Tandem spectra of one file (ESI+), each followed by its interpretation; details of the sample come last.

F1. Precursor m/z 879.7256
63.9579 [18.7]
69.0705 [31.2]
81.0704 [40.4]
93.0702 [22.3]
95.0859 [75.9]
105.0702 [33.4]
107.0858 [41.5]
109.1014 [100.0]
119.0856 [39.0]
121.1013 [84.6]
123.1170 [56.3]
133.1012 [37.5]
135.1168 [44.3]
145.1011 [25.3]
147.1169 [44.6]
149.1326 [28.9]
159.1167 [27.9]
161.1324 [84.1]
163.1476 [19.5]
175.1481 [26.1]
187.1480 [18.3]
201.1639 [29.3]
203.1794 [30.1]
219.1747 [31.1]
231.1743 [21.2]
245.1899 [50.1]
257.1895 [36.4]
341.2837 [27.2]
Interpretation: Small ions: 163.1476 C12H19+, 161.1324 C12H17+, 149.1326 C11H17+, 119.0856 C9H11+, 109.1014 C8H13+, 107.0858 C8H11+, 105.0702 C8H9+, 95.0859 C7H11+, 93.0702 C7H9+, 81.0704 C6H9+, 69.0705 C5H9+. No confident formula. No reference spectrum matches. tR 8.1 min.

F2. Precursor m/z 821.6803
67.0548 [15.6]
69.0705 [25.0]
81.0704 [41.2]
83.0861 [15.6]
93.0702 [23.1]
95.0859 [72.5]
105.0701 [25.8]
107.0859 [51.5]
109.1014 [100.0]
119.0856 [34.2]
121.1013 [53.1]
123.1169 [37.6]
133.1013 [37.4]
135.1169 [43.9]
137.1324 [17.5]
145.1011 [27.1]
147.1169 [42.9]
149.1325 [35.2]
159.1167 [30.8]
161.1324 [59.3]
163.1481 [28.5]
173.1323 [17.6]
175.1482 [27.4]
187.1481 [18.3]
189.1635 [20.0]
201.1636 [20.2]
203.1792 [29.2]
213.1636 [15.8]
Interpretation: Small ions: 173.1323 C13H17+, 163.1481 C12H19+, 161.1324 C12H17+, 149.1325 C11H17+, 137.1324 C10H17+, 119.0856 C9H11+, 109.1014 C8H13+, 107.0859 C8H11+, 105.0701 C8H9+, 95.0859 C7H11+, 93.0702 C7H9+, 83.0861 C6H11+, 81.0704 C6H9+, 69.0705 C5H9+, 67.0548 C5H7+. No confident formula. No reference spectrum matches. tR 8.1 min.

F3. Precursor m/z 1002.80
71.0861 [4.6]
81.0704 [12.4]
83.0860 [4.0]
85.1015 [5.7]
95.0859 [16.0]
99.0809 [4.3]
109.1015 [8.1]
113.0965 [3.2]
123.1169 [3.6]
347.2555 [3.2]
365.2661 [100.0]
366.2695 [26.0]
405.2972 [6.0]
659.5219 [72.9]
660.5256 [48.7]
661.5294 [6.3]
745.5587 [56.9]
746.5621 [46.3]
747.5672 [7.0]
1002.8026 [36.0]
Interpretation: Small ions: 109.1015 C8H13+, 95.0859 C7H11+, 85.1015 C6H13+, 81.0704 C6H9+. No confident formula. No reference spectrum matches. tR 8.1 min.

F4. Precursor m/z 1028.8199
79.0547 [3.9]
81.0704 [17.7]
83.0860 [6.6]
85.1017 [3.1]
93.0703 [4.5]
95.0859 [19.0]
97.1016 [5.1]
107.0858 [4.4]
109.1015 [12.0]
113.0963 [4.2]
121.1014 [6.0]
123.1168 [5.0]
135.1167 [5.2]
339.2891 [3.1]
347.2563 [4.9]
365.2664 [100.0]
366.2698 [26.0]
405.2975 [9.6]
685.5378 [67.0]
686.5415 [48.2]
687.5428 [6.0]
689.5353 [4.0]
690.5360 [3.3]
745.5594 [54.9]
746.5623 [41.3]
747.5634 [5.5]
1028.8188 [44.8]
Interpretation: Small ions: 109.1015 C8H13+, 97.1016 C7H13+, 95.0859 C7H11+, 83.0860 C6H11+, 81.0704 C6H9+. No confident formula. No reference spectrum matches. tR 8.2 min.

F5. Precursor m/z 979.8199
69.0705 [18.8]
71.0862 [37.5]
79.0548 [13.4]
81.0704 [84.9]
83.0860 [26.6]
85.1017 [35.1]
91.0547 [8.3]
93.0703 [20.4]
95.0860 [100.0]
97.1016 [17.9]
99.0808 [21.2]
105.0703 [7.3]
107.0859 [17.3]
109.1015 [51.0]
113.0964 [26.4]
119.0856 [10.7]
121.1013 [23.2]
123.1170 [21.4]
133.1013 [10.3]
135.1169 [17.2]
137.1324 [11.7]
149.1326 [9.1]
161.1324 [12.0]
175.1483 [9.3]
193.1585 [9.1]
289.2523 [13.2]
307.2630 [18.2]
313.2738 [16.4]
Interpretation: Small ions: 161.1324 C12H17+, 149.1326 C11H17+, 137.1324 C10H17+, 119.0856 C9H11+, 109.1015 C8H13+, 107.0859 C8H11+, 105.0703 C8H9+, 99.0808 C6H11O+, 97.1016 C7H13+, 95.0860 C7H11+, 93.0703 C7H9+, 91.0547 C7H7+, 85.1017 C6H13+, 83.0860 C6H11+, 81.0704 C6H9+, 79.0548 C6H7+, 71.0862 C5H11+, 69.0705 C5H9+. No confident formula. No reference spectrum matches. tR 8.2 min.

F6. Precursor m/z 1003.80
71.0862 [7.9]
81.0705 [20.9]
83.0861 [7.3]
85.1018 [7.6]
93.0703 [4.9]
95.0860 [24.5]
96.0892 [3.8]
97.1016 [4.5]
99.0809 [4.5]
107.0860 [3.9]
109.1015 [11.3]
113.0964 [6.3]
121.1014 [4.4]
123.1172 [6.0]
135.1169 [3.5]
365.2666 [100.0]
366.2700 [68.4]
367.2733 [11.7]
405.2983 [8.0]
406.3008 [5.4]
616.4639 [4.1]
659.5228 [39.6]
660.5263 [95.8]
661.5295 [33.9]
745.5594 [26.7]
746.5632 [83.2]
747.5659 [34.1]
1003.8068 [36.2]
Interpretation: Small ions: 113.0964 C7H13O+, 109.1015 C8H13+, 95.0860 C7H11+, 85.1018 C6H13+, 83.0861 C6H11+, 81.0705 C6H9+, 71.0862 C5H11+. No confident formula. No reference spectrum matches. tR 8.2 min.

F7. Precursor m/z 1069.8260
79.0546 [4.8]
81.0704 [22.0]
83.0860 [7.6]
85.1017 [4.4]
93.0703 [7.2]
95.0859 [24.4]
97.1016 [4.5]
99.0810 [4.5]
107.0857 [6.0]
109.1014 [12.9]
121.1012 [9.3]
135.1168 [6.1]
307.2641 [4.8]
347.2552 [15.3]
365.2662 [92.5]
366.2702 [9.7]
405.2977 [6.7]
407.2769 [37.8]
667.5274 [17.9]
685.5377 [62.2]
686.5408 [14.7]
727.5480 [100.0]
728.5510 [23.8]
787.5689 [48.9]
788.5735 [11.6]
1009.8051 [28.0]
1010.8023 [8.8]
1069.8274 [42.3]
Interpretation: Small ions: 109.1014 C8H13+, 107.0857 C8H11+, 95.0859 C7H11+, 93.0703 C7H9+, 83.0860 C6H11+, 81.0704 C6H9+. No confident formula. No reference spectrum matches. tR 8.3 min.

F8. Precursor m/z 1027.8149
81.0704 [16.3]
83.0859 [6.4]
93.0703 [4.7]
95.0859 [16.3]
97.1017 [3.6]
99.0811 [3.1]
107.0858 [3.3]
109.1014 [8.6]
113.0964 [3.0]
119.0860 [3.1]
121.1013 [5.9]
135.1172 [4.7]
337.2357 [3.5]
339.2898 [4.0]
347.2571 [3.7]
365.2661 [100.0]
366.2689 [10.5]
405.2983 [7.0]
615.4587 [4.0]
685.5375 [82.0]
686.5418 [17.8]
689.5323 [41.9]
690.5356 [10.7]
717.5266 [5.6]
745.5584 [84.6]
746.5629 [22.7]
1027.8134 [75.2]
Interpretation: Small ions: 109.1014 C8H13+, 95.0859 C7H11+, 83.0859 C6H11+, 81.0704 C6H9+. No confident formula. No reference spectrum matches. tR 8.4 min.

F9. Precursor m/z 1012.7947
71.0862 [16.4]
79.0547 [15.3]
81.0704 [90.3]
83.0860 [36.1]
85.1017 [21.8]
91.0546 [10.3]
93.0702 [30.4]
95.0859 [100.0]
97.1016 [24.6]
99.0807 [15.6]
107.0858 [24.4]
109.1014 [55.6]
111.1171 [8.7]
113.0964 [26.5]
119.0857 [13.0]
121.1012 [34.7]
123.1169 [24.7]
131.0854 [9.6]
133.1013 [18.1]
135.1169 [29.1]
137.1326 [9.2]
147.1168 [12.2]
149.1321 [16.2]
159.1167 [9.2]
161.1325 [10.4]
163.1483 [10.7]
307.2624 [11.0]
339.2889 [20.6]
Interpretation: Small ions: 163.1483 C12H19+, 161.1325 C12H17+, 149.1321 C11H17+, 137.1326 C10H17+, 131.0854 C10H11+, 119.0857 C9H11+, 113.0964 C7H13O+, 111.1171 C8H15+, 109.1014 C8H13+, 107.0858 C8H11+, 97.1016 C7H13+, 95.0859 C7H11+, 93.0702 C7H9+, 91.0546 C7H7+, 85.1017 C6H13+, 83.0860 C6H11+, 81.0704 C6H9+, 79.0547 C6H7+, 71.0862 C5H11+. No confident formula. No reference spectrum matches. tR 8.4 min.

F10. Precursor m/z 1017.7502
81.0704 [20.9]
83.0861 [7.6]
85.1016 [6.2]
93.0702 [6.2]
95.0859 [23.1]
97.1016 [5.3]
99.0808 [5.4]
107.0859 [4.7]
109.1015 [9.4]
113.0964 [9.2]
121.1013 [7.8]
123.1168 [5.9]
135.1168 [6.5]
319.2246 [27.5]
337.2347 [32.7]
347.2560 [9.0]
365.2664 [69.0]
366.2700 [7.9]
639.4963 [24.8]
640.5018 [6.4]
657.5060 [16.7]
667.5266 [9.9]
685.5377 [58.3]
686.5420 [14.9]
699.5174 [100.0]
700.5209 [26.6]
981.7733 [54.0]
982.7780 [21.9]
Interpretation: Small ions: 113.0964 C7H13O+, 109.1015 C8H13+, 99.0808 C6H11O+, 97.1016 C7H13+, 95.0859 C7H11+, 93.0702 C7H9+, 85.1016 C6H13+, 83.0861 C6H11+, 81.0704 C6H9+. No confident formula. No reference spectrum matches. tR 8.4 min.

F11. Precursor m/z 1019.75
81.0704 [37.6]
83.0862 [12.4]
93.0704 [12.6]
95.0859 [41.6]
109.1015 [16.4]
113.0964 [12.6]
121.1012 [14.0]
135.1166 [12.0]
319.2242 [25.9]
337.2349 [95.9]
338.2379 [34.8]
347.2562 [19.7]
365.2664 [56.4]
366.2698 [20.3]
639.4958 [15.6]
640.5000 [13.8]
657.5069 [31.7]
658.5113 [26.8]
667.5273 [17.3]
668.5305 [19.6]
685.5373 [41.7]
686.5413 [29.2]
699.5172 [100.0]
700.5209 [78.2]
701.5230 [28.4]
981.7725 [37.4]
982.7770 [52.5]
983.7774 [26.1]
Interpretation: Small ions: 109.1015 C8H13+, 95.0859 C7H11+, 93.0704 C7H9+, 83.0862 C6H11+, 81.0704 C6H9+. No confident formula. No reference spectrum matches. tR 8.5 min.

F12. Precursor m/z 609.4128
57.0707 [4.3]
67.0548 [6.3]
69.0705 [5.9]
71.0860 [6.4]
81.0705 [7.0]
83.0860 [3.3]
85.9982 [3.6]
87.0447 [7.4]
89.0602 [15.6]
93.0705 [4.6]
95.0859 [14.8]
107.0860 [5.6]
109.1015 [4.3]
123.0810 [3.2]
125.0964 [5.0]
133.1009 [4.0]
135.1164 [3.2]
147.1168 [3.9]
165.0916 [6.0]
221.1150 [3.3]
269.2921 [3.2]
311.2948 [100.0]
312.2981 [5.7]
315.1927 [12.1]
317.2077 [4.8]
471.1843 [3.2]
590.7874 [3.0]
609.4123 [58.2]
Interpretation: Small ions: 107.0860 C8H11+, 95.0859 C7H11+, 89.0602 C4H9O2+, 87.0447 C4H7O2+, 81.0705 C6H9+, 71.0860 C5H11+, 69.0705 C5H9+, 67.0548 C5H7+. No confident formula. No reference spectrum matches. tR 8.6 min.

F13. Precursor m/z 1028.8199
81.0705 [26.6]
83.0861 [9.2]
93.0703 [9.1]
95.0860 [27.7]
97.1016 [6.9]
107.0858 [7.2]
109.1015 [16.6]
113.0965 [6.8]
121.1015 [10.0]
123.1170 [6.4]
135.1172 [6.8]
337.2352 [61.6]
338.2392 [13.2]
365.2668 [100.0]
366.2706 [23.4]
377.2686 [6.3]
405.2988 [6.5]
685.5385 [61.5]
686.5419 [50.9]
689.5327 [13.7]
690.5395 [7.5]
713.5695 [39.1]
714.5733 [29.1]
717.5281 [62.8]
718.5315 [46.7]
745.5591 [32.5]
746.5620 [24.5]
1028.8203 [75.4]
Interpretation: Small ions: 113.0965 C7H13O+, 109.1015 C8H13+, 107.0858 C8H11+, 97.1016 C7H13+, 95.0860 C7H11+, 93.0703 C7H9+, 83.0861 C6H11+, 81.0705 C6H9+. No confident formula. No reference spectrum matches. tR 8.6 min.

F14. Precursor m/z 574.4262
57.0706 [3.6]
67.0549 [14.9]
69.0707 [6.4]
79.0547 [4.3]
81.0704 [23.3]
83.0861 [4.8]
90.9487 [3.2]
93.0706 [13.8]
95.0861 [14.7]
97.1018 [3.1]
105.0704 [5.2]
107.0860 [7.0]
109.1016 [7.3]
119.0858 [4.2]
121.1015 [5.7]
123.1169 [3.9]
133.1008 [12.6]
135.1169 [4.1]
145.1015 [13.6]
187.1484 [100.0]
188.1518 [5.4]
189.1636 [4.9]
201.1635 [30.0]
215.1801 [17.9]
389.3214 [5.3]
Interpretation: Small ions: 109.1016 C8H13+, 107.0860 C8H11+, 105.0704 C8H9+, 95.0861 C7H11+, 93.0706 C7H9+, 81.0704 C6H9+, 69.0707 C5H9+, 67.0549 C5H7+. No confident formula. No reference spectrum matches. tR 8.6 min.

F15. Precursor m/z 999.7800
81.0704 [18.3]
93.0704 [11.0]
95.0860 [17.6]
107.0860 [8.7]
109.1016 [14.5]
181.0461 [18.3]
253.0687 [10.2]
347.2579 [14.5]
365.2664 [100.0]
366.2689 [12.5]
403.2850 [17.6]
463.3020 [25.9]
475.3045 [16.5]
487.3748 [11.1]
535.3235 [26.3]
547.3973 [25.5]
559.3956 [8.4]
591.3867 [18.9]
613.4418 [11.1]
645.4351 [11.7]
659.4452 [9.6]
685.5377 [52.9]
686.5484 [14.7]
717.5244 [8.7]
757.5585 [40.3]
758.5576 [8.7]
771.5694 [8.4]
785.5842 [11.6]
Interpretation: Small ions: 109.1016 C8H13+, 107.0860 C8H11+, 95.0860 C7H11+, 93.0704 C7H9+, 81.0704 C6H9+. No confident formula. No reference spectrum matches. tR 8.6 min.

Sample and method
Source: Euphorbiaceae
Mass spectrometer: Q-Exactive Plus
Preparation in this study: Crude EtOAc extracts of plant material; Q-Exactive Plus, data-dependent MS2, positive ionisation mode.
Setting: New Caledonia
Material: plant crude extract
Method: Q-Exactive Plus, ddMS2, positive mode
Extract: ethyl acetate
Title: New Caledonian Euphorbiaceae part1
Keywords: euphorbiaceae, new-caledonia
Repository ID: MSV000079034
